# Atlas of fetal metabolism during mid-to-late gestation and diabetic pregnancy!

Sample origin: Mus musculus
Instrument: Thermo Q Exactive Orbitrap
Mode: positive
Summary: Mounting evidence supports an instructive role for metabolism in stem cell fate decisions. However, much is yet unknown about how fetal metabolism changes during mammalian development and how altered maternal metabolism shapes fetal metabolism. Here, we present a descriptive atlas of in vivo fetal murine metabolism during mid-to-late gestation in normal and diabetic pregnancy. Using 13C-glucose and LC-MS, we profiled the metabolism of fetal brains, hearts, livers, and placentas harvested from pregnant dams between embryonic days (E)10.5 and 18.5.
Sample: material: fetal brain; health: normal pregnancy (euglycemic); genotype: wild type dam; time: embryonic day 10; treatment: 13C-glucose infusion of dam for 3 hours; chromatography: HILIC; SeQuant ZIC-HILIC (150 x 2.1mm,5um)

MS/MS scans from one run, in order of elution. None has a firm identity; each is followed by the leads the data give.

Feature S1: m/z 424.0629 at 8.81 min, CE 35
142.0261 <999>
Ranked ion formulas (unconfirmed): C13H18N3O11S+ (100% of fragment height). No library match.

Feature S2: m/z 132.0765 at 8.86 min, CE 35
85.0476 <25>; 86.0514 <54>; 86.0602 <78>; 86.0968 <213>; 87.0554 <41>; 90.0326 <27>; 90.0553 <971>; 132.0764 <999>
Tentatively Creatine, CN(CC(=O)O)C(=N)N (C4H9N3O2, [M+H]+). Class: Carboxylic acids and derivatives.
Peak assignments: m/z 87.0554 C3H7N2O+ loss of CH3NO; m/z 90.0553 C3H8NO2+ loss of CH2N2; m/z 132.0764 C4H10N3O2+ (precursor)
Possible structures for C4H9N3O2 [M+H]+ (probability): Creatine, CN(CC(=O)O)C(=N)N, p=68%; not listed, p=32%

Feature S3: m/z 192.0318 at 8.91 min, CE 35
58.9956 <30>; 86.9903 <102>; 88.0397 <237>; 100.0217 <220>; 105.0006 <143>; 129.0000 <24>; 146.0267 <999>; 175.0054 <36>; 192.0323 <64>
Tentatively 2-methyl-1,3-thiazolidine-2,4-dicarboxylic acid, CC1(C(=O)O)NC(C(=O)O)CS1 (C6H9NO4S, [M+H]+). Class: Carboxylic acids and derivatives.
Peak assignments: m/z 86.9903 C3H3OS+ loss of C3H7NO3; m/z 88.0397 C3H6NO2+ loss of C3H4O2S; m/z 100.0217 C4H6NS+ loss of C2H4O4; m/z 105.0006 C3H5O2S+ loss of C3H5NO2; m/z 146.0267 C5H8NO2S+ loss of CH2O2; m/z 192.0323 C6H10NO4S+ (precursor)
Possible structures for C6H9NO4S [M+H]+ (probability): 2-methyl-1,3-thiazolidine-2,4-dicarboxylic acid, CC1(C(=O)O)NC(C(=O)O)CS1, p=50%; 2-(carboxymethyl)-1,3-thiazolidine-4-carboxylic acid, O=C(O)CC1NC(C(=O)O)CS1, p=8%; 2-methyl-1,3-thiazolidine-2,5-dicarboxylic acid, CC1(C(=O)O)NCC(C(=O)O)S1, p=5%; thiomorpholine-3,5-dicarboxylic acid, O=C(O)C1CSCC(C(=O)O)N1, p=4%; not listed, p=33%

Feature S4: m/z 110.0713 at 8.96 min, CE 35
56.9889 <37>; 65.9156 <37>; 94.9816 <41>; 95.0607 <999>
Ion formula C5H8N3+; adduct and structure open.

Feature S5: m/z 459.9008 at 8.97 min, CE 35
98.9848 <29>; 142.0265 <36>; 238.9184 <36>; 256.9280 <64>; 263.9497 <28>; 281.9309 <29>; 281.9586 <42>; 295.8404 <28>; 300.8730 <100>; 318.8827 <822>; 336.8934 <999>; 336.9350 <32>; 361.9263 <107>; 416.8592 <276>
Likely inorganic or metal-containing ion.

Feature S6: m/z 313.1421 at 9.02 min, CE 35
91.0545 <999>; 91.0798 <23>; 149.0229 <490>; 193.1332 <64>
Likely Benzyl butyl phthalate, CCCCOC(=O)c1ccccc1C(=O)OCc1ccccc1 or a close isomer (C19H20O4, [M+H]+). Class: Benzene and substituted derivatives.
Peak assignments: m/z 91.0545 C7H7+; m/z 149.0229 C8H5O3+ loss of C11H16O
Possible structures for C19H20O4 [M+H]+ (probability): Benzyl butyl phthalate, CCCCOC(=O)c1ccccc1C(=O)OCc1ccccc1, p=86%; not listed, p=14%

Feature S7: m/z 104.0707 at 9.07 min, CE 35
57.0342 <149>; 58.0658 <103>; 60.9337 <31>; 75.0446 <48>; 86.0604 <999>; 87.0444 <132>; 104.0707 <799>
Tentatively 3-aminoisobutanoic acid, CC(CN)C(=O)O (C4H9NO2, [M+H]+).
Peak assignments: m/z 57.0342 C3H5O+ loss of CH5NO; m/z 58.0658 C3H8N+ loss of CH2O2; m/z 75.0446 C3H7O2+ loss of CH3N; m/z 86.0604 C4H8NO+ loss of H2O; m/z 87.0444 C4H7O2+ loss of NH3; m/z 104.0707 C4H10NO2+ (precursor)
Possible structures for C4H9NO2 [M+H]+ (probability): 3-aminoisobutanoic acid, CC(CN)C(=O)O, p=62%; not listed, p=38%

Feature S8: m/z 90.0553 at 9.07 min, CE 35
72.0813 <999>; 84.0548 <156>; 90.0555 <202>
Ion formula C3H8NO2+; adduct and structure open. A better scan would help confirm this. Much of the strong signal is not assigned to this ion.

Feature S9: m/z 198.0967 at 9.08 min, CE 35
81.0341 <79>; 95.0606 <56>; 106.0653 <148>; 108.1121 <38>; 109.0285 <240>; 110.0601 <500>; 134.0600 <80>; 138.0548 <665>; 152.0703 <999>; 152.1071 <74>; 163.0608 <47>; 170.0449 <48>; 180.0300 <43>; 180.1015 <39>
Tentative composition C6H16NO6+. Much of the strong signal is not assigned to this ion.

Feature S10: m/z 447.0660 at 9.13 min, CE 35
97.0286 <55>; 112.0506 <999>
Likely Cdp-ethanolamine, NCCOP(=O)(O)OP(=O)(O)OCC1OC(n2ccc(N)nc2=O)C(O)C1O or a close isomer (C11H20N4O11P2, [M+H]+). Class: Pyrimidine nucleotides.
Peak assignments: m/z 97.0286 C5H5O2+; m/z 112.0506 C4H6N3O+
Possible structures for C11H20N4O11P2 [M+H]+ (probability): Cdp-ethanolamine, NCCOP(=O)(O)OP(=O)(O)OCC1OC(n2ccc(N)nc2=O)C(O)C1O, p=50%; NCCOP(=O)(OCC1OC(n2ccc(N)nc2=O)C(O)C1O)OP(=O)(O)O, p=4%; not listed, p=46%

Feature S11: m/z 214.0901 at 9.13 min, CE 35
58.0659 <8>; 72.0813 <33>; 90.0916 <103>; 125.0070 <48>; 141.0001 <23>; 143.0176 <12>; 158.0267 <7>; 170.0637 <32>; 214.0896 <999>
Tentative composition C7H18NO4S+. The selected precursor is its M+2 isotope peak.

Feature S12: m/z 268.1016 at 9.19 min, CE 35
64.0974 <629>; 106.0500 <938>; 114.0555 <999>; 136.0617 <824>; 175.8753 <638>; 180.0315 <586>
Ion C9H18NO8+, likely [M+H]+ of C9H17NO8; structure open. A better scan would help confirm this.
Peak assignments: m/z 106.0500 C3H8NO3+ loss of C6H10O5; m/z 114.0555 C5H8NO2+ loss of C4H10O6; m/z 136.0617 C4H10NO4+ loss of C5H8O4
Possible structures for C9H17NO8 [M+H]+ (probability): O-(alpha-mannosyl)-serine, NC(COC1OC(CO)C(O)C(O)C1O)C(=O)O, p=13%; O=C(O)C(CO)NC1OC(CO)C(O)C(O)C1O, p=13%; not listed, p=74%

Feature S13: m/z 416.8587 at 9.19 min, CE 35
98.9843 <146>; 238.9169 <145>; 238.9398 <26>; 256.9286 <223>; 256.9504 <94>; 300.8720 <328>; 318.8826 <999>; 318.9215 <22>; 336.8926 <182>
Likely inorganic or metal-containing ion.

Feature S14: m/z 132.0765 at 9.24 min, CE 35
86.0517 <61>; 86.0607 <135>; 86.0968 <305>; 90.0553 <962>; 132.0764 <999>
Tentatively Creatine, CN(CC(=O)O)C(=N)N (C4H9N3O2, [M+H]+). Class: Carboxylic acids and derivatives.
Peak assignments: m/z 90.0553 C3H8NO2+ loss of CH2N2; m/z 132.0764 C4H10N3O2+ (precursor)
Possible structures for C4H9N3O2 [M+H]+ (probability): Creatine, CN(CC(=O)O)C(=N)N, p=68%; not listed, p=32%

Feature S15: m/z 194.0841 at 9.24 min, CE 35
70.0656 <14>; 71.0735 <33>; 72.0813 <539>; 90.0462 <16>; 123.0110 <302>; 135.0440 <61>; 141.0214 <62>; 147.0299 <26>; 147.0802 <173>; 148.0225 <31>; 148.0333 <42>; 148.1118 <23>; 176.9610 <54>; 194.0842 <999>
Tentative composition C7H16NO3S+.
Peak assignments: m/z 72.0813 C4H10N+ loss of C3H6O3S; m/z 123.0110 C3H7O3S+ loss of C4H9N; m/z 194.0842 C7H16NO3S+ (precursor)

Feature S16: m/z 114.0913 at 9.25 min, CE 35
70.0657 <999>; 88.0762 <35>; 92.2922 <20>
Ion C6H12NO+, likely [M+H]+ of C6H11NO; structure open.
Peak assignments: m/z 70.0657 C4H8N+ loss of C2H4O
Possible structures for C6H13NO2 [M+H-H2O]+ (probability): 4-(2-Hydroxyethyl)morpholine, OCCN1CCOCC1, p=16%; not listed, p=84%

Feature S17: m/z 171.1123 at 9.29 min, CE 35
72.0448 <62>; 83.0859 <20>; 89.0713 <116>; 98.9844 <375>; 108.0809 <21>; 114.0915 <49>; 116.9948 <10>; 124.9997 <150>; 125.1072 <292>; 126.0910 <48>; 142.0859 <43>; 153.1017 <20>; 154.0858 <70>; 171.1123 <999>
Ion formula C8H15N2O2+; adduct and structure open.
Peak assignments: m/z 72.0448 C3H6NO+ loss of C5H9NO; m/z 83.0859 C6H11+ loss of C2H4N2O2; m/z 89.0713 C3H9N2O+ loss of C5H6O; m/z 108.0809 C7H10N+ loss of CH5NO2; m/z 114.0915 C6H12NO+ loss of C2H3NO; m/z 125.1072 C7H13N2+ loss of CH2O2; m/z 126.0910 C7H12NO+ loss of CH3NO; m/z 142.0859 C7H12NO2+ loss of CH3N; m/z 153.1017 C8H13N2O+ loss of H2O; m/z 154.0858 C8H12NO2+ loss of NH3; m/z 171.1123 C8H15N2O2+ (precursor)

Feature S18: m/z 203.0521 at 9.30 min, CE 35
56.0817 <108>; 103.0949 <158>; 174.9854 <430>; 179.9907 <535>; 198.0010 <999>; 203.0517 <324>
Tentative composition C6H12NaO6+. This ion alone may not settle the call. Much of the strong signal is not assigned to this ion.

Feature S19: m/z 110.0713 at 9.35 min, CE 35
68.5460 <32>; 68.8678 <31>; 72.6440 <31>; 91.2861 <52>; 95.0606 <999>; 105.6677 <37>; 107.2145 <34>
Tentative composition C5H8N3+. A better scan would help confirm this.

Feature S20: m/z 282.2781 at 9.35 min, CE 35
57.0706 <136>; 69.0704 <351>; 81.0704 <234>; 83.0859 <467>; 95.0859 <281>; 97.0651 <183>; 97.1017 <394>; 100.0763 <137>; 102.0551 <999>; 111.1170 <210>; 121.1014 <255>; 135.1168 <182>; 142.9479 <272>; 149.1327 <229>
Ion formula C18H36NO+; adduct and structure open. Class: Fatty Acyls.
Peak assignments: m/z 57.0706 C4H9+; m/z 69.0704 C5H9+; m/z 81.0704 C6H9+; m/z 83.0859 C6H11+ loss of C12H25NO; m/z 95.0859 C7H11+ loss of C11H25NO; m/z 97.0651 C6H9O+ loss of C12H27N; m/z 97.1017 C7H13+ loss of C11H23NO; m/z 100.0763 C5H10NO+ loss of C13H26; m/z 111.1170 C8H15+ loss of C10H21NO; m/z 121.1014 C9H13+ loss of C9H23NO; m/z 135.1168 C10H15+ loss of C8H21NO; m/z 149.1327 C11H17+ loss of C7H19NO

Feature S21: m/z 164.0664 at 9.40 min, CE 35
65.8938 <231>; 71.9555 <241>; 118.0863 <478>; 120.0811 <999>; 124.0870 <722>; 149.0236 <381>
No formula scored well. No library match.

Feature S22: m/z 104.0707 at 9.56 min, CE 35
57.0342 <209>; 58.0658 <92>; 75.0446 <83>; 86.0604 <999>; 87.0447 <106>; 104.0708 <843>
Tentatively 3-aminoisobutanoic acid, CC(CN)C(=O)O (C4H9NO2, [M+H]+).
Peak assignments: m/z 57.0342 C3H5O+ loss of CH5NO; m/z 58.0658 C3H8N+ loss of CH2O2; m/z 75.0446 C3H7O2+ loss of CH3N; m/z 86.0604 C4H8NO+ loss of H2O; m/z 87.0447 C4H7O2+ loss of NH3; m/z 104.0708 C4H10NO2+ (precursor)
Possible structures for C4H9NO2 [M+H]+ (probability): 3-aminoisobutanoic acid, CC(CN)C(=O)O, p=62%; not listed, p=38%

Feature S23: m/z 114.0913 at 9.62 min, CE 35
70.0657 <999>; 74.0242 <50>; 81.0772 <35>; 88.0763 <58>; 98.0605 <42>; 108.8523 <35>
Ion C6H12NO+, likely [M+H]+ of C6H11NO; structure open.
Peak assignments: m/z 70.0657 C4H8N+ loss of C2H4O; m/z 88.0763 C4H10NO+ loss of C2H2; m/z 98.0605 C5H8NO+ loss of CH4
Possible structures for C6H11NO [M+H]+ (probability): 2,4,5-trimethyl-2,5-dihydro-1,3-oxazole, CC1=NC(C)OC1C, p=15%; not listed, p=85%

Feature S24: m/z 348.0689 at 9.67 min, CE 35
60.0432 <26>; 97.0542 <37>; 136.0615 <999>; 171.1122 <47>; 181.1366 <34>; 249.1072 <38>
Ion C10H15N5O7P+, likely [M+H]+ of C10H14N5O7P; structure open.
Peak assignments: m/z 171.1122 C8H15N2O2+ loss of C2N3O5P
Possible structures for C10H14N5O7P [M+H]+ (probability): 2'-Adenylic acid, Nc1ncnc2c1ncn2C1OC(CO)C(O)C1OP(=O)(O)O, p=28%; 3'-AMP, Nc1ncnc2c1ncn2C1OC(CO)C(OP(=O)(O)O)C1O, p=4%; adenosine 5'-monophosphate, Nc1ncnc2c1ncn2C1OC(COP(=O)(O)O)C(O)C1O, p=3%; not listed, p=65%

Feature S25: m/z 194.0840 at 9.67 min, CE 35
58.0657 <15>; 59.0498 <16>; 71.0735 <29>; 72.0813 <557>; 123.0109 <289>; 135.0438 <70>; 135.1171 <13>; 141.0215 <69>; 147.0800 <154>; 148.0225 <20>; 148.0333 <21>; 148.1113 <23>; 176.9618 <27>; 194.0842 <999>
Tentative composition C7H16NO3S+.
Peak assignments: m/z 72.0813 C4H10N+ loss of C3H6O3S; m/z 123.0109 C3H7O3S+ loss of C4H9N; m/z 194.0842 C7H16NO3S+ (precursor)

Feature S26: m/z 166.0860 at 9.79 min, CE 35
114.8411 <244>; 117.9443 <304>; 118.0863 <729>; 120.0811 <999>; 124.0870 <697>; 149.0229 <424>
Ion C9H12NO2+, likely [M+H]+ of C9H11NO2; structure open. The spectrum may be mixed.

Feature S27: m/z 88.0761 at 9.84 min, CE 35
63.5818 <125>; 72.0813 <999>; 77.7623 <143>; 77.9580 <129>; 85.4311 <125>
Ion formula C4H10NO+; adduct and structure open. A better scan would help confirm this.

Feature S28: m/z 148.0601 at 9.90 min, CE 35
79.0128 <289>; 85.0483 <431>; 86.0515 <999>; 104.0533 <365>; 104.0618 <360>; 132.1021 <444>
Ion formula C5H10NO4+; adduct and structure open. Much of the strong signal is not assigned to this ion.

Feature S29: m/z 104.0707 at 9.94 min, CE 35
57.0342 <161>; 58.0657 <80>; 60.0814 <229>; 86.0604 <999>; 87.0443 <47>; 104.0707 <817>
Tentatively 3-aminoisobutanoic acid, CC(CN)C(=O)O (C4H9NO2, [M+H]+).
Peak assignments: m/z 57.0342 C3H5O+ loss of CH5NO; m/z 58.0657 C3H8N+ loss of CH2O2; m/z 60.0814 C3H10N+ loss of CO2; m/z 86.0604 C4H8NO+ loss of H2O; m/z 87.0443 C4H7O2+ loss of NH3; m/z 104.0707 C4H10NO2+ (precursor)
Possible structures for C4H9NO2 [M+H]+ (probability): 3-aminoisobutanoic acid, CC(CN)C(=O)O, p=62%; not listed, p=38%
